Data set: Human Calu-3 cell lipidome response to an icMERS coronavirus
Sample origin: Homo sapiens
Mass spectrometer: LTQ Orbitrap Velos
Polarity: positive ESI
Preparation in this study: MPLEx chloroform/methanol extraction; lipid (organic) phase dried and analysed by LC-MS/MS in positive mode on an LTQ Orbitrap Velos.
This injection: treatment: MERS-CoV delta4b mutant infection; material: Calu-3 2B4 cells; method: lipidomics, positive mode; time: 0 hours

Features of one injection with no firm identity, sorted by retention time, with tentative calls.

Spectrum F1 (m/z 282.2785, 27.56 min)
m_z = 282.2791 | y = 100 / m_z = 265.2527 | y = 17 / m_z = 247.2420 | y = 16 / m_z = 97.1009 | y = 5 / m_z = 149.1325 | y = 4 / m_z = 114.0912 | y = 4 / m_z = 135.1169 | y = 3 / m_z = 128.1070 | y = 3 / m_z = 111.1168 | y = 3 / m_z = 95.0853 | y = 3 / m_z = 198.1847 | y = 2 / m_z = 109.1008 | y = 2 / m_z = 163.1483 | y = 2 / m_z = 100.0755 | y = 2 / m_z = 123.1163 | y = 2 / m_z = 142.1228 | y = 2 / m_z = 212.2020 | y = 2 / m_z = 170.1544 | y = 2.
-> Tentatively the lipid FA 18:1 amide (C18H35NO, [M+H]+).
Fragment ions: 282.2791 = C18H36NO+ precursor; 265.2527 = C18H33O+ (NH3 lost); 247.2420 = C18H31+ (H2O + NH3 lost); 198.1847 = C12H24NO+ (C6H12 lost); 170.1544 = C10H20NO+; 149.1325 = C11H17+; 142.1228 = C8H16NO+; 135.1169 = C10H15+; 128.1070 = C7H14NO+; 123.1163 = C9H15+; 114.0912 = C6H12NO+; 111.1168 = C8H15+; 109.1008 = C8H13+; 100.0755 = C5H10NO+; 97.1009 = C7H13+; 95.0853 = C7H11+

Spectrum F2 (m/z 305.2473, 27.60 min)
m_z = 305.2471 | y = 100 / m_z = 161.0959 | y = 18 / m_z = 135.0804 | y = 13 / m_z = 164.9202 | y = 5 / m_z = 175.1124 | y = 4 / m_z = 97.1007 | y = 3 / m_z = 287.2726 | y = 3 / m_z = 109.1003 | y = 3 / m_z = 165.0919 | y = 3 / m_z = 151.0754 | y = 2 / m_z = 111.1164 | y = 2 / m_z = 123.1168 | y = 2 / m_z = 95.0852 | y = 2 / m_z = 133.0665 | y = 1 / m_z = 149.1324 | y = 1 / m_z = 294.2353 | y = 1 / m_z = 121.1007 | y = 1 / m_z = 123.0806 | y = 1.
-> C20H33O2+; most likely C20H32O2 as [M+H]+. No structure assigned.
Fragment ions: 305.2471 = C20H33O2+ precursor; 175.1124 = C12H15O+; 165.0919 = C10H13O2+; 161.0959 = C11H13O+; 151.0754 = C9H11O2+; 149.1324 = C11H17+; 135.0804 = C9H11O+; 123.1168 = C9H15+; 123.0806 = C8H11O+; 121.1007 = C9H13+; 111.1164 = C8H15+; 109.1003 = C8H13+; 97.1007 = C7H13+; 95.0852 = C7H11+

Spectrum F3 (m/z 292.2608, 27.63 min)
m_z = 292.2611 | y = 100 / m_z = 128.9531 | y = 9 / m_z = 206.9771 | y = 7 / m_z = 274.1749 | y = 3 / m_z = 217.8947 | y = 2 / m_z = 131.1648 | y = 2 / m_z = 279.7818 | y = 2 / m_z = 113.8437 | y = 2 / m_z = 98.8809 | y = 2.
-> Tentative composition C17H35NNaO+. This ion alone may not settle the call.

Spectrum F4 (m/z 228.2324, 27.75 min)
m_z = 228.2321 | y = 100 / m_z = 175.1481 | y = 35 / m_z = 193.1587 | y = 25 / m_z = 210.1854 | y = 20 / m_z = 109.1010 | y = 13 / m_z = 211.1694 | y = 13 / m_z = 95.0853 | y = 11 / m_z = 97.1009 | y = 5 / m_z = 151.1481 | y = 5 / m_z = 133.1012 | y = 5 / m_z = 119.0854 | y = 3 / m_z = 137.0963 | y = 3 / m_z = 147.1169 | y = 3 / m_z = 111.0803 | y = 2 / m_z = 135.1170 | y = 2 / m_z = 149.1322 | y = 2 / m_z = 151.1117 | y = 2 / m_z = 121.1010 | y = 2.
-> Tentative composition C14H30NO+.

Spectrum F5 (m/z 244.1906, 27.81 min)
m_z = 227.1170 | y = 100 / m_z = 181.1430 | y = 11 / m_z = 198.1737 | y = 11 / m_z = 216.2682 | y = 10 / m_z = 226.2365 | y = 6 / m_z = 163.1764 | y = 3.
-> Tentative composition C13H26NO3+. This scan alone may not settle the call. Much of the strong signal is not assigned to this ion.

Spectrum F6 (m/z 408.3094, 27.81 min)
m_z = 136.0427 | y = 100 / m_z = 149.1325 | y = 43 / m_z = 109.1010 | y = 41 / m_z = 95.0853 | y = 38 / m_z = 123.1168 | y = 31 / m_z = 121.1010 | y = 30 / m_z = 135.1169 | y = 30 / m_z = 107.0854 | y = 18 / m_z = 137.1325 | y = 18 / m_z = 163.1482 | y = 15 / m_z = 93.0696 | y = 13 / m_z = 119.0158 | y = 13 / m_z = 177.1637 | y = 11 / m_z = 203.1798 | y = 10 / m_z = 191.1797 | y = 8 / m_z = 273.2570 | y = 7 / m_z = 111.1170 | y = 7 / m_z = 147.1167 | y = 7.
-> Tentative composition C24H42NO4+. This scan alone may not settle the call.
Fragment ions: 273.2570 = C20H33+; 203.1798 = C15H23+; 191.1797 = C14H23+; 177.1637 = C13H21+; 163.1482 = C12H19+; 149.1325 = C11H17+; 147.1167 = C11H15+; 137.1325 = C10H17+; 135.1169 = C10H15+; 123.1168 = C9H15+; 121.1010 = C9H13+; 111.1170 = C8H15+; 109.1010 = C8H13+; 107.0854 = C8H11+; 95.0853 = C7H11+; 93.0696 = C7H9+

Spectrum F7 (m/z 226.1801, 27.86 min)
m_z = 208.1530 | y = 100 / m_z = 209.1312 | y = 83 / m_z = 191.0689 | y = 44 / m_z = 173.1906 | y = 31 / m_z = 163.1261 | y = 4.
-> The ion is C13H24NO2+. This scan alone may not settle the call. Much of the strong signal is not assigned to this ion.

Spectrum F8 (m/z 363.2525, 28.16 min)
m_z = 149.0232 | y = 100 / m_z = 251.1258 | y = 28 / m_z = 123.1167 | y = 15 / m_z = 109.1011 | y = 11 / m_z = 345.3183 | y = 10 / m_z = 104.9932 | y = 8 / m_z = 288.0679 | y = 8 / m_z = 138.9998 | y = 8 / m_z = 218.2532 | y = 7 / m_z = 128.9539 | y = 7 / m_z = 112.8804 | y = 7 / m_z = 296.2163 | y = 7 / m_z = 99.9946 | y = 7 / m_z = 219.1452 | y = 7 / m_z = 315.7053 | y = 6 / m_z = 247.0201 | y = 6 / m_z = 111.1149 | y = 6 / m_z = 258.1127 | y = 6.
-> The ion is C22H35O4+. This scan alone may not settle the call.
Fragment ions: 149.0232 = C8H5O3+; 123.1167 = C9H15+; 109.1011 = C8H13+

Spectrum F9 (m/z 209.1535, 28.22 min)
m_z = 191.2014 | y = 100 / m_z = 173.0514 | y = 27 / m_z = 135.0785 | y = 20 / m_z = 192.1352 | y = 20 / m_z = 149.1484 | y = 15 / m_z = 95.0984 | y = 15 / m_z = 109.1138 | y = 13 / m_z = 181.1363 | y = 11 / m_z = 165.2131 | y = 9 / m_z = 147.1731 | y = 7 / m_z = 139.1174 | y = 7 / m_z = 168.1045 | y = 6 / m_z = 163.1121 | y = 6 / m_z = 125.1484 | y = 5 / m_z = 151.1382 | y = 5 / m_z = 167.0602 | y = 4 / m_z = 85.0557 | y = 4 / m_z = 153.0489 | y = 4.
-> The ion is C13H21O2+. This scan alone may not settle the call. Much of the strong signal is not assigned to this ion.

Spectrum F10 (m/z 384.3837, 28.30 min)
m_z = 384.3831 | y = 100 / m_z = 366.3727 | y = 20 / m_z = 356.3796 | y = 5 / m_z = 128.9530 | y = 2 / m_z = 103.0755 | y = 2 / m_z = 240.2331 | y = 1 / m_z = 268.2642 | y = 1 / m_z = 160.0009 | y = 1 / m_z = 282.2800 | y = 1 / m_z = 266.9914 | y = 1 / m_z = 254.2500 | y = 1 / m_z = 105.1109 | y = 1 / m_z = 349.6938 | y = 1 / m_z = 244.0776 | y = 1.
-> Tentative composition C24H50NO2+.
Fragment ions: 384.3831 = C24H50NO2+ precursor; 366.3727 = C24H48NO+ (H2O lost); 268.2642 = C17H34NO+; 240.2331 = C15H30NO+; 103.0755 = C5H11O2+
Candidates for C24H49NO2 [M+H]+, with the chance of each: NAE 22:0, CCCCCCCCCCCCCCCCCCCCCC(=O)NCCO: 0.07; CCCCCCNC(=O)CCCCCCCCCCC(O)CCCCCC (in silico): 0.06; other: 0.87

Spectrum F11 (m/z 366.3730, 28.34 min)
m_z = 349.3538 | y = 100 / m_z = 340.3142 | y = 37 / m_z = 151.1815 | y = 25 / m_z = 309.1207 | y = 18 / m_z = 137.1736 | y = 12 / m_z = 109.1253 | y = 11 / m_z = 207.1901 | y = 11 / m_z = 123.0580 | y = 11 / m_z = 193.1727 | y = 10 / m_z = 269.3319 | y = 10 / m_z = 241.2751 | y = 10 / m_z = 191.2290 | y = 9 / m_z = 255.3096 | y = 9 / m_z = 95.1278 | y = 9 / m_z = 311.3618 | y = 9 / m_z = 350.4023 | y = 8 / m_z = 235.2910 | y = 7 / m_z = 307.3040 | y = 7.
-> Tentative composition C24H48NO+. This scan alone may not settle the call. Much of the strong signal is not assigned to this ion.

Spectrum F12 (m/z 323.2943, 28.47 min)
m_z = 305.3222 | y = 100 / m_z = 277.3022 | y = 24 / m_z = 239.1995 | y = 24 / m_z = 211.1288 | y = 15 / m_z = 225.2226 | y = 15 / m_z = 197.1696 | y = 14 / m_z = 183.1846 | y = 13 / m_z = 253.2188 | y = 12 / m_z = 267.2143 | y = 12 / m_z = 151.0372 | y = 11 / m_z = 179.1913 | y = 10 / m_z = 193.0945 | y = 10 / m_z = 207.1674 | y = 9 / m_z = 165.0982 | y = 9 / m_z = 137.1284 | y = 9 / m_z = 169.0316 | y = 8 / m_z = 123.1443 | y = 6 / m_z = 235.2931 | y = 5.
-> The ion is C21H39O2+. This scan alone may not settle the call. Much of the strong signal is not assigned to this ion.

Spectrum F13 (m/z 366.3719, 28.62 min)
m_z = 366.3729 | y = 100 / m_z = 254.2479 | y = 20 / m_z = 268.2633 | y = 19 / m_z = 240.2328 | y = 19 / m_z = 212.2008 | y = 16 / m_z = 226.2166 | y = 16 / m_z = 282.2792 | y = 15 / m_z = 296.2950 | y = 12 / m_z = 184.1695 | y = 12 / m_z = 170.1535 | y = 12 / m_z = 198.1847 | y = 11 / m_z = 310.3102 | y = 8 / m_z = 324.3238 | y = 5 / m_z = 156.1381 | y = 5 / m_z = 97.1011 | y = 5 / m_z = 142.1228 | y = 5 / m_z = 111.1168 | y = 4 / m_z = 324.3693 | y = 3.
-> [M+H]+ of C24H47NO; a weak lead is N-pentylnonadec-9-enamide, CCCCCCCCCC=CCCCCCCCC(=O)NCCCCC or something close to it. Likely class: Fatty Acyls.
Fragment ions: 366.3729 = C24H48NO+ precursor; 310.3102 = C20H40NO+ (C4H8 lost); 296.2950 = C19H38NO+ (C5H10 lost); 282.2792 = C18H36NO+ (C6H12 lost); 268.2633 = C17H34NO+ (C7H14 lost); 254.2479 = C16H32NO+; 240.2328 = C15H30NO+; 226.2166 = C14H28NO+; 212.2008 = C13H26NO+; 198.1847 = C12H24NO+; 184.1695 = C11H22NO+; 170.1535 = C10H20NO+; 156.1381 = C9H18NO+; 142.1228 = C8H16NO+; 111.1168 = C8H15+; 97.1011 = C7H13+

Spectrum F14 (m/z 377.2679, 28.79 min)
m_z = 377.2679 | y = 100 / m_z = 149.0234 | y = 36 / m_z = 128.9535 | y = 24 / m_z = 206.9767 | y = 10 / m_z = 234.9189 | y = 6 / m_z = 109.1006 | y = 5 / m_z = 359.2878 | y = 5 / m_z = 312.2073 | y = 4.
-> Tentative composition C23H37O4+.

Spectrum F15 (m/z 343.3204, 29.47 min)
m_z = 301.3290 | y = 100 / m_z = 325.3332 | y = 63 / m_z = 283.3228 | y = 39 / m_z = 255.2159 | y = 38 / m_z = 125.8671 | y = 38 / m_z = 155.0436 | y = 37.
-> Tentative composition C21H43O3+. This scan alone may not settle the call.
